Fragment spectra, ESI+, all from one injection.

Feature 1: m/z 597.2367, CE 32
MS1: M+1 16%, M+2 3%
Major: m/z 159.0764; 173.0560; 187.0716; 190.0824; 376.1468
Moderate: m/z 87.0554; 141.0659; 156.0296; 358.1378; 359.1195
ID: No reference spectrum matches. Formula: undetermined. Fragments with one fitting formula: 173.0560 C6H9N2O4+, 159.0764 C6H11N2O3+, 156.0296 C6H6NO4+, 141.0659 C6H9N2O2+, 87.0554 C3H7N2O+. RT 0.7 min.

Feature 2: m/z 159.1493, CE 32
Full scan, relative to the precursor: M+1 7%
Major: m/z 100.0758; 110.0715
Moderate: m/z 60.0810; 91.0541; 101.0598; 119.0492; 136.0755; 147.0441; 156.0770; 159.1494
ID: Ion formula probably C8H19N2O+. (p = 0.82). RT 0.8 min.
Peak assignments: 159.1494 C8H19N2O+ precursor; 100.0758 C5H10NO+ (C3H9N lost); 60.0810 C3H10N+ (C5H9NO lost)

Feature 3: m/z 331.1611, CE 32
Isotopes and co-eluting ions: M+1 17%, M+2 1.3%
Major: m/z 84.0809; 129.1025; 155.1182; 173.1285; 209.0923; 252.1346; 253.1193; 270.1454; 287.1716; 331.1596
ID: Ion formula probably C13H23N4O6+. (p = 0.81). RT 0.8 min.
Peak assignments: 331.1596 C13H23N4O6+ precursor; 287.1716 C12H23N4O4+ (CO2 lost); 270.1454 C12H20N3O4+ (CH3NO2 lost); 253.1193 C12H17N2O4+ (CH6N2O2 lost); 252.1346 C12H18N3O3+ (CH5NO3 lost); 209.0923 C10H13N2O3+; 173.1285 C8H17N2O2+; 155.1182 C8H15N2O+; 129.1025 C6H13N2O+; 84.0809 C5H10N+

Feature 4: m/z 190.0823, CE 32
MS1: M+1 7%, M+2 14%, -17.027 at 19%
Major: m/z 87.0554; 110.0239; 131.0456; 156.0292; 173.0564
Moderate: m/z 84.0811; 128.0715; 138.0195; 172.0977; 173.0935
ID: [M+H]+ of C6H11N3O4; a weak lead is Asn-Gly, NC(=O)CC(N)C(=O)NCC(=O)O or something close to it. Class: Carboxylic acids and derivatives. (p = 0.63). RT 0.8 min.
Peak assignments: 173.0564 C6H9N2O4+ (NH3 lost); 131.0456 C4H7N2O3+ (C2H5NO lost); 110.0239 C5H4NO2+ (CH8N2O2 lost); 87.0554 C3H7N2O+; 84.0811 C5H10N+
Possible structures for C6H11N3O4 [M+H]+ (probability): Asn-Gly, NC(=O)CC(N)C(=O)NCC(=O)O 63%; something else 37%

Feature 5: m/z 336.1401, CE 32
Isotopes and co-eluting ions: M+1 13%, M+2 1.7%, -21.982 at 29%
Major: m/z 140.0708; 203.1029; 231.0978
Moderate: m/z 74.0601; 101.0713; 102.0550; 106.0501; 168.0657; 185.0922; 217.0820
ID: [M+H]+ of C12H21N3O8; a weak lead is Thr-Glu-Ser, CC(O)C(N)C(=O)NC(CCC(=O)O)C(=O)NC(CO)C(=O)O or something close to it. Class: Polypeptides. (p = 0.52). RT 0.8 min.
Peak assignments: 231.0978 C9H15N2O5+; 217.0820 C8H13N2O5+; 203.1029 C8H15N2O4+; 185.0922 C8H13N2O3+; 168.0657 C8H10NO3+; 140.0708 C7H10NO2+; 106.0501 C3H8NO3+; 102.0550 C4H8NO2+; 101.0713 C4H9N2O+; 74.0601 C3H8NO+
Possible structures for C12H21N3O8 [M+H]+ (probability): Thr-Glu-Ser, CC(O)C(N)C(=O)NC(CCC(=O)O)C(=O)NC(CO)C(=O)O 38%; something else 62%

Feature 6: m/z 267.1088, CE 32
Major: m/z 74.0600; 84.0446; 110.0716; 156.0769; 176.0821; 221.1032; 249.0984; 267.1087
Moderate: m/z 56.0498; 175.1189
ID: [M+H]+ of C11H14N4O4; a weak lead is O=C1CCC(C(=O)NC(Cc2cnc[nH]2)C(=O)O)N1 or something close to it. Class: Carboxylic acids and derivatives. (p = 0.59) The spectrum may be mixed. RT 0.8 min.
Peak assignments: 267.1087 C11H15N4O4+ precursor; 249.0984 C11H13N4O3+ (H2O lost); 221.1032 C10H13N4O2+ (CH2O2 lost); 176.0821 C9H10N3O+ (C2H5NO3 lost); 156.0769 C6H10N3O2+; 110.0716 C5H8N3+; 84.0446 C4H6NO+; 74.0600 C3H8NO+; 56.0498 C3H6N+
Possible structures for C11H14N4O4 [M+H]+ (probability): O=C1CCC(C(=O)NC(Cc2cnc[nH]2)C(=O)O)N1 59%; something else 41%

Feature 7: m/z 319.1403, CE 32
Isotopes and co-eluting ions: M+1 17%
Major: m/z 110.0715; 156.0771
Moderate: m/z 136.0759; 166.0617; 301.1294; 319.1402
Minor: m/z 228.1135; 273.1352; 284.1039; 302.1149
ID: Likely YH dipeptide, NC(Cc1ccc(O)cc1)C(=O)NC(Cc1cnc[nH]1)C(=O)O or a close isomer (C15H18N4O4, [M+H]+). Class: Carboxylic acids and derivatives. (p = 0.76). RT 0.8 min.
Peak assignments: 319.1402 C15H19N4O4+ precursor; 301.1294 C15H17N4O3+ (H2O lost); 273.1352 C14H17N4O2+ (CH2O2 lost); 228.1135 C13H14N3O+ (C2H5NO3 lost); 166.0617 C7H8N3O2+; 156.0771 C6H10N3O2+; 136.0759 C8H10NO+; 110.0715 C5H8N3+
Possible structures for C15H18N4O4 [M+H]+ (probability): YH dipeptide, NC(Cc1ccc(O)cc1)C(=O)NC(Cc1cnc[nH]1)C(=O)O 76%; something else 24%

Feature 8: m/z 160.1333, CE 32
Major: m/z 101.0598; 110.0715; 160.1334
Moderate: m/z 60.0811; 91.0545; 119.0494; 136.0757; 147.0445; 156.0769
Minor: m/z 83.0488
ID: Ion formula C8H18NO2+; adduct and structure open. A better scan would help confirm this. The spectrum may be mixed. RT 0.8 min.

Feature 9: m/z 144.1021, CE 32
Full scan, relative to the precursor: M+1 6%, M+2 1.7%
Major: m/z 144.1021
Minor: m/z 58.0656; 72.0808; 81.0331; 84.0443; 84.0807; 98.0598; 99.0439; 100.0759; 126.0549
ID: Ion formula probably C7H14NO2+. (p = 0.78). RT 0.8 min.
Peak assignments: 144.1021 C7H14NO2+ precursor; 100.0759 C5H10NO+ (C2H4O lost); 99.0439 C5H7O2+ (C2H7N lost); 98.0598 C5H8NO+ (C2H6O lost); 84.0807 C5H10N+ (C2H4O2 lost); 84.0443 C4H6NO+ (C3H8O lost); 81.0331 C5H5O+ (C2H9NO lost); 72.0808 C4H10N+ (C3H4O2 lost); 58.0656 C3H8N+ (C4H6O2 lost)

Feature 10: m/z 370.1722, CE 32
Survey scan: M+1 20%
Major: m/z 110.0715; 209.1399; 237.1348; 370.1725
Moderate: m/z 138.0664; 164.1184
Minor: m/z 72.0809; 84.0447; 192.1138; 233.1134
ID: [M+H]+ of C15H23N5O6; a weak lead is CC(C)C(NC(=O)C(N)Cc1cnc[nH]1)C(=O)NC(CC(=O)O)C(=O)O or something close to it. Class: Polypeptides. (p = 0.53). RT 0.8 min.
Peak assignments: 370.1725 C15H24N5O6+ precursor; 237.1348 C11H17N4O2+; 209.1399 C10H17N4O+; 164.1184 C9H14N3+; 138.0664 C6H8N3O+; 110.0715 C5H8N3+; 72.0809 C4H10N+
Possible structures for C15H23N5O6 [M+H]+ (probability): CC(C)C(NC(=O)C(N)Cc1cnc[nH]1)C(=O)NC(CC(=O)O)C(=O)O 53%; something else 47%

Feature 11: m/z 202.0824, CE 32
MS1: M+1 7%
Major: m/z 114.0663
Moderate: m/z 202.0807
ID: Ion formula C7H12N3O4+; adduct and structure open. A better scan would help confirm this. (p = 0.98). RT 0.8 min.
Peak assignments: 202.0807 C7H12N3O4+ precursor; 114.0663 C4H8N3O+ (C3H4O3 lost)

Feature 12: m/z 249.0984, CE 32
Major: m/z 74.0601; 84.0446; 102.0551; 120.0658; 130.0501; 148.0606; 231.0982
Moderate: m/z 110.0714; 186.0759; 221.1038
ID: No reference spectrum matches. Formula: undetermined. Fragments with one fitting formula: 130.0501 C5H8NO3+, 120.0658 C4H10NO3+, 110.0714 C5H8N3+, 102.0551 C4H8NO2+, 84.0446 C4H6NO+, 74.0601 C3H8NO+. Possible markers: 110.0714 (histidine immonium), 84.0446 (glutamate or glutamine fragment). The spectrum may be mixed. RT 0.8 min.

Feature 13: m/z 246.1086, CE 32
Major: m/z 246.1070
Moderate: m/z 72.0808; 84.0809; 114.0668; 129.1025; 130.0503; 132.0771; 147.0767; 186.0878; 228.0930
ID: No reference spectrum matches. Formula candidates: C9H16N3O5+ (92% of fragment height). If right, neutral C9H15N3O5, [M+H]+. Assuming C9H16N3O5+: assigned ions: 186.0878 C7H12N3O3+, 147.0767 C5H11N2O3+, 132.0771 C4H10N3O2+, 130.0503 C5H8NO3+, 129.1025 C6H13N2O+, 114.0668 C4H8N3O+, 84.0809 C5H10N+, 72.0808 C4H10N+. Mass differences fit C2H4O2 to 186.0878. The spectrum may be mixed. RT 0.8 min.

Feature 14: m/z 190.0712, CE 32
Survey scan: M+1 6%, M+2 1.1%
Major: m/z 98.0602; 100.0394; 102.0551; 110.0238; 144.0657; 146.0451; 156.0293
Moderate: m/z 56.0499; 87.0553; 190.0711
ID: Likely formula C7H11NO5 ([M+H]+, ion C7H12NO5+). Class: Carboxylic acids and derivatives. (p = 0.90). RT 0.8 min.
Peak assignments: 190.0711 C7H12NO5+ precursor; 156.0293 C6H6NO4+ (CH6O lost); 146.0451 C5H8NO4+ (C2H4O lost); 144.0657 C6H10NO3+ (CH2O2 lost); 110.0238 C5H4NO2+ (C2H8O3 lost); 102.0551 C4H8NO2+ (C3H4O3 lost); 100.0394 C4H6NO2+ (C3H6O3 lost); 98.0602 C5H8NO+ (C2H4O4 lost); 56.0499 C3H6N+

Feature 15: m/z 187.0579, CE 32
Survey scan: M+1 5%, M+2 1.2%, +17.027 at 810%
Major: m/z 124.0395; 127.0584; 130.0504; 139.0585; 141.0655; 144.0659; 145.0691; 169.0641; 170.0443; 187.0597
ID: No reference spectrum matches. Formula: undetermined. Fragments with one fitting formula: 141.0655 C6H9N2O2+, 130.0504 C5H8NO3+. RT 0.8 min.

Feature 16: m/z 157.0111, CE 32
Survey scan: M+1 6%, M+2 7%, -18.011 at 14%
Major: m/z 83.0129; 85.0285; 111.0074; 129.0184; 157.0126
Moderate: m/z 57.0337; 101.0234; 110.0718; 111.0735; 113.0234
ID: Likely formula C6H4O5 ([M+H]+, ion C6H5O5+). (p = 0.81). RT 0.8 min.
Peak assignments: 157.0126 C6H5O5+ precursor; 129.0184 C5H5O4+ (CO lost); 113.0234 C5H5O3+ (CO2 lost); 111.0074 C5H3O3+ (CH2O2 lost); 101.0234 C4H5O3+ (C2O2 lost); 85.0285 C4H5O2+ (C2O3 lost); 83.0129 C4H3O2+ (C2H2O3 lost); 57.0337 C3H5O+ (C3O4 lost)

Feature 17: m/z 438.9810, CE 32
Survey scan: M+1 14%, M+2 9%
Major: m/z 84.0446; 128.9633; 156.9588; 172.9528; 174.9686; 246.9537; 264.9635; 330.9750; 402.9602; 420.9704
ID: Reads as inorganic or metal-containing ion. (p = 0.80). RT 0.8 min.

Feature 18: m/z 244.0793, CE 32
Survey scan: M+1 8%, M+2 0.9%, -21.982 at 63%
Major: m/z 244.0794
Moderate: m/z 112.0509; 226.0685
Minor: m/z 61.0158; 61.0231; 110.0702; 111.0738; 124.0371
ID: [M+Na]+ of C8H15NO6; a weak lead is N-acetylglucosamine, CC(=O)NC1C(O)OC(CO)C(O)C1O or something close to it. Class: Organooxygen compounds. (p = 0.63). RT 0.8 min.
Peak assignments: 244.0794 C8H15NNaO6+ precursor; 226.0685 C8H13NNaO5+ (H2O lost); 124.0371 C4H7NNaO2+
Possible structures for C8H15NO6 [M+Na]+ (probability): N-acetylglucosamine, CC(=O)NC1C(O)OC(CO)C(O)C1O 38%; N-Acetyl-D-Mannosamine, CC(=O)NC(C=O)C(O)C(O)C(O)CO 11%; something else 51%

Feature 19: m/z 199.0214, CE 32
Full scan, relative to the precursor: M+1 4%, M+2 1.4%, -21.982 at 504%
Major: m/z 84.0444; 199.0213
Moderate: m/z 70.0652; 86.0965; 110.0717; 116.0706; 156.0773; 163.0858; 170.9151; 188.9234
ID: Ion formula C6H8NaO6+; adduct and structure open. This ion alone may not settle the call. Much of the strong signal is not assigned to this ion. RT 0.8 min.

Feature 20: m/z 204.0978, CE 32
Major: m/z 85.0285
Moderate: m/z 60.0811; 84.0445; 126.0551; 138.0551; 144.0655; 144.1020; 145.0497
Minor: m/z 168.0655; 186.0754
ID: Likely Asn-Ala, CC(NC(=O)C(N)CC(N)=O)C(=O)O or a close isomer (C7H13N3O4, [M+H]+). Class: Carboxylic acids and derivatives. A better scan would help confirm this. (p = 0.70) The spectrum may be mixed. RT 0.8 min.
Peak assignments: 145.0497 C6H9O4+ (CH5N3 lost); 144.0655 C6H10NO3+ (CH4N2O lost); 126.0551 C6H8NO2+ (CH6N2O2 lost); 85.0285 C4H5O2+; 84.0445 C4H6NO+; 60.0811 C3H10N+
Possible structures for C7H13N3O4 [M+H]+ (probability): Asn-Ala, CC(NC(=O)C(N)CC(N)=O)C(=O)O 70%; something else 30%

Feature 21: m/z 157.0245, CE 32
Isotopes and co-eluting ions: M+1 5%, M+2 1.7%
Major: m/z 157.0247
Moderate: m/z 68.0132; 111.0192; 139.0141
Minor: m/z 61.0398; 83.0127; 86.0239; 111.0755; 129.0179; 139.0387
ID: [M+H]+ of C5H4N2O4; best candidate, uncertain: Orotic acid, O=C(O)c1cc(O)nc(O)n1. Class: Diazines. (p = 0.59). RT 0.9 min.
Peak assignments: 157.0247 C5H5N2O4+ precursor; 139.0141 C5H3N2O3+ (H2O lost); 111.0192 C4H3N2O2+ (CH2O2 lost); 86.0239 C3H4NO2+ (C2HNO2 lost); 83.0127 C4H3O2+ (CH2N2O2 lost); 68.0132 C3H2NO+ (C2H3NO3 lost)
Possible structures for C5H4N2O4 [M+H]+ (probability): Orotic acid, O=C(O)c1cc(O)nc(O)n1 59%; 4-hydroxy-6-oxo-3H-pyridazine-3-carboxylic acid, O=C1C=C(O)C(C(=O)O)N=N1 7%; 4H-pyrazole-3,5-dicarboxylic acid, O=C(O)C1=NN=C(C(=O)O)C1 5%; 3,6-dioxo-1,2-dihydropyridazine-4-carboxylic acid, O=C(O)c1cc(=O)[nH][nH]c1=O 5%; something else 24%

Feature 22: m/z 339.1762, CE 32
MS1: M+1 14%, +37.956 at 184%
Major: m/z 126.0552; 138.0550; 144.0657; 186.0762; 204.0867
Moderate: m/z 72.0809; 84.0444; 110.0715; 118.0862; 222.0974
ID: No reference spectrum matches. Formula candidates: C13H27N2O8+ (93% of fragment height). If right, neutral C13H26N2O8, [M+H]+. Assuming C13H27N2O8+: fragments: 222.0974 C8H16NO6+, 204.0867 C8H14NO5+, 186.0762 C8H12NO4+, 144.0657 C6H10NO3+, 138.0550 C7H8NO2+, 126.0552 C6H8NO2+, 118.0862 C5H12NO2+, 84.0444 C4H6NO+, 72.0809 C4H10N+. RT 0.9 min.

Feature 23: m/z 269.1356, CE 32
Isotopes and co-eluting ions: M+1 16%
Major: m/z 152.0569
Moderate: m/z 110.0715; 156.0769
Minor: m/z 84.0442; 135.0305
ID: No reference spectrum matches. Formula: undetermined. Fragments with one fitting formula: 156.0769 C6H10N3O2+, 110.0715 C5H8N3+. RT 1.0 min.

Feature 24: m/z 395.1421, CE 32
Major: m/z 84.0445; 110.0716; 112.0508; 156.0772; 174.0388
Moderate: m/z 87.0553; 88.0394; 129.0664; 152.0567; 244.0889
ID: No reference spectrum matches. Formula: undetermined. Fragments with one fitting formula: 156.0772 C6H10N3O2+, 129.0664 C5H9N2O2+, 112.0508 C4H6N3O+, 110.0716 C5H8N3+, 88.0394 C3H6NO2+, 87.0553 C3H7N2O+, 84.0445 C4H6NO+. Possible markers: 110.0716 (histidine immonium), 84.0445 (glutamate or glutamine fragment). The spectrum may be mixed. RT 1.0 min.

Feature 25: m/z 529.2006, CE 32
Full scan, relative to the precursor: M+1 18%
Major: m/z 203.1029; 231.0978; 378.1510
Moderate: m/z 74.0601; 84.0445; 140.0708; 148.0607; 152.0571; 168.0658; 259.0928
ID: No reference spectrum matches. Formula candidates: C27H33N2O7S+ (95% of fragment height). Fragments with one fitting formula: 168.0658 C8H10NO3+, 148.0607 C5H10NO4+, 140.0708 C7H10NO2+, 84.0445 C4H6NO+, 74.0601 C3H8NO+. RT 1.0 min.

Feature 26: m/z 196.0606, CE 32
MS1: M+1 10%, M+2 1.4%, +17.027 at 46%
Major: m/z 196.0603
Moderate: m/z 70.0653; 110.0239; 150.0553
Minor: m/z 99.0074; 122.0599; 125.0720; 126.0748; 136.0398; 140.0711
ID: Ion formula C9H10NO4+; adduct and structure open. Possibly formed in the source. (p = 1.00). RT 1.0 min.
Peak assignments: 196.0603 C9H10NO4+ precursor; 150.0553 C8H8NO2+ (CH2O2 lost); 140.0711 C7H10NO2+ (C2O2 lost); 136.0398 C7H6NO2+ (C2H4O2 lost); 122.0599 C7H8NO+ (C2H2O3 lost); 110.0239 C5H4NO2+ (C4H6O2 lost); 99.0074 C4H3O3+ (C5H7NO lost)

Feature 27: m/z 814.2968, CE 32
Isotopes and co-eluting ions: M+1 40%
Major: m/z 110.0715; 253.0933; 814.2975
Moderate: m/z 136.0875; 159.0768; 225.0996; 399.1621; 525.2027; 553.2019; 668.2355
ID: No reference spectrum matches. Formula: undetermined. Fragments with one fitting formula: 159.0768 C6H11N2O3+, 110.0715 C5H8N3+. Possible markers: 110.0715 (histidine immonium). RT 1.0 min.

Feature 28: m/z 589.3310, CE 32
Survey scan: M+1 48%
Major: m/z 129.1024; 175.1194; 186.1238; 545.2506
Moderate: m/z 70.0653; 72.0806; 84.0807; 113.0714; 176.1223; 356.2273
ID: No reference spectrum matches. Formula: undetermined. Fragments with one fitting formula: 129.1024 C6H13N2O+, 113.0714 C5H9N2O+, 84.0807 C5H10N+, 72.0806 C4H10N+, 70.0653 C4H8N+. Possible markers: 84.0807 (lysine or pipecolate immonium), 70.0653 (proline immonium). RT 1.0 min.

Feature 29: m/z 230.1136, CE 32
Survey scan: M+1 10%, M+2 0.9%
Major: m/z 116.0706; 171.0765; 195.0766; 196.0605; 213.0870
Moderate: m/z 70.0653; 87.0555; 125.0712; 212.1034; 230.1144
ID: Ion formula C9H16N3O4+; adduct and structure open. Class: Carboxylic acids and derivatives. (p = 1.00). RT 1.0 min.
Peak assignments: 230.1144 C9H16N3O4+ precursor; 213.0870 C9H13N2O4+ (NH3 lost); 212.1034 C9H14N3O3+ (H2O lost); 195.0766 C9H11N2O3+ (H2O + NH3 lost); 171.0765 C7H11N2O3+ (C2H5NO lost); 125.0712 C6H9N2O+; 116.0706 C5H10NO2+; 87.0555 C3H7N2O+; 70.0653 C4H8N+

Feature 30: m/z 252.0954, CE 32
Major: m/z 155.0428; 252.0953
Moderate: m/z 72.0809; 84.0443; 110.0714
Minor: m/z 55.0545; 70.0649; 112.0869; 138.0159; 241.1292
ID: [M+Na]+ of C9H15N3O4; a weak lead is prolylasparagine, NC(=O)CC(NC(=O)C1CCCN1)C(=O)O or something close to it. (p = 0.70) The spectrum may be mixed. RT 1.0 min.
Peak assignments: 252.0953 C9H15N3NaO4+ precursor; 155.0428 C4H8N2NaO3+ (C5H7NO lost); 110.0714 C5H8N3+; 84.0443 C4H6NO+; 72.0809 C4H10N+; 70.0649 C4H8N+; 55.0545 C4H7+
Possible structures for C9H15N3O4 [M+Na]+ (probability): prolylasparagine, NC(=O)CC(NC(=O)C1CCCN1)C(=O)O 70%; something else 30%

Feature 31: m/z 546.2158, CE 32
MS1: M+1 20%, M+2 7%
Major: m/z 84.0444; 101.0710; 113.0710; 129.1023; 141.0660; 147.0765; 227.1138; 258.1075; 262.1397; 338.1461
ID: Ion formula probably C20H32N7O11+. This ion alone may not settle the call. (p = 0.88). RT 1.0 min.
Peak assignments: 262.1397 C10H20N3O5+; 258.1075 C8H14N6O4+•; 227.1138 C9H15N4O3+; 147.0765 C5H11N2O3+; 141.0660 C6H9N2O2+; 129.1023 C6H13N2O+; 113.0710 C5H9N2O+; 101.0710 C4H9N2O+; 84.0444 C4H6NO+

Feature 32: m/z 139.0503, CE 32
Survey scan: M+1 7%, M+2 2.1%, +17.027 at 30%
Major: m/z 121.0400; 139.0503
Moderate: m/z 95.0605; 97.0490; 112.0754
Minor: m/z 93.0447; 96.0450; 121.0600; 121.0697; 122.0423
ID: [M+H]+ of C6H6N2O2, probably Urocanic acid, O=C(O)C=Cc1cnc[nH]1. Class: Azoles. (p = 0.78). RT 1.0 min.
Peak assignments: 139.0503 C6H7N2O2+ precursor; 121.0400 C6H5N2O+ (H2O lost); 95.0605 C5H7N2+ (CO2 lost); 93.0447 C5H5N2+ (CH2O2 lost)
Possible structures for C6H6N2O2 [M+H]+ (probability): Urocanic acid, O=C(O)C=Cc1cnc[nH]1 78%; something else 22%

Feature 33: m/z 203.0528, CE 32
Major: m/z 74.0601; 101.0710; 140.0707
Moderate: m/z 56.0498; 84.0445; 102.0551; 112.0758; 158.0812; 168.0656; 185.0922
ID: Ion formula probably C6H12NaO6+. A better scan would help confirm this. Much of the strong signal is not assigned to this ion. The spectrum may be mixed. RT 1.0 min.

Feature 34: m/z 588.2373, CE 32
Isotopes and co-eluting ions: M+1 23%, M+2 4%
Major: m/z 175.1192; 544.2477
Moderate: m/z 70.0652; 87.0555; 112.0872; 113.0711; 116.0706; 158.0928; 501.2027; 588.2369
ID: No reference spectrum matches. Formula: undetermined. Mass differences fit CO2 to 544.2477. Fragments with one fitting formula: 158.0928 C6H12N3O2+, 116.0706 C5H10NO2+, 113.0711 C5H9N2O+, 112.0872 C5H10N3+, 87.0555 C3H7N2O+, 70.0652 C4H8N+. Possible markers: 70.0652 (proline immonium). RT 1.0 min.

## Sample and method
Organism or sample type: Homo sapiens
Instrument: Thermo Q Exactive HF-X Orbitrap
Material: seminal plasma
Birth outcome: Not-live birth
Clinical group: low semen quality
Sample: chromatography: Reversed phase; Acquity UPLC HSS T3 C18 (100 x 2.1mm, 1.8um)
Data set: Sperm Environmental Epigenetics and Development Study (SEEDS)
